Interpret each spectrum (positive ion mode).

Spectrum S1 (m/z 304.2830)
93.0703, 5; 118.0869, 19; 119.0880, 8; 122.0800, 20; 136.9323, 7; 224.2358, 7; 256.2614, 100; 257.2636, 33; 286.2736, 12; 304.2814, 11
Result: Ion formula probably C17H38NO3+. This scan alone may not settle the call. Retention 5.7 min.

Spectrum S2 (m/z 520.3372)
109.1036, 7; 124.9992, 9 = C2H6O4P+; 149.1296, 8; 165.1309, 7; 170.9619, 7; 184.0723, 100; 185.0804, 14 = C9H13O4+; 218.8993, 7; 339.2861, 21; 344.1222, 8
Result: Tentatively the lipid LPC 18:2 (C26H50NO7P, [M+H]+). Retention 5.6 min.

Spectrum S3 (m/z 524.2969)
111.1187, 14; 133.1022, 15; 184.0732, 27; 191.0763, 12; 339.2876, 100 = C21H39O3+; 339.3320, 17; 340.2908, 19; 352.2739, 12; 437.1922, 13 = C19H34O9P+; 482.2308, 13
Result: Tentatively the lipid LPS 18:1 (C24H46NO9P, [M+H]+). Retention 5.6 min.

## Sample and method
Study organism: Pseudomonas aeruginosa group
Acquired on: maXis
Material: sputum culture in artificial CF medium
Setting: pH 8
Study: WinCF pH Experiments
Tags: cystic fibrosis
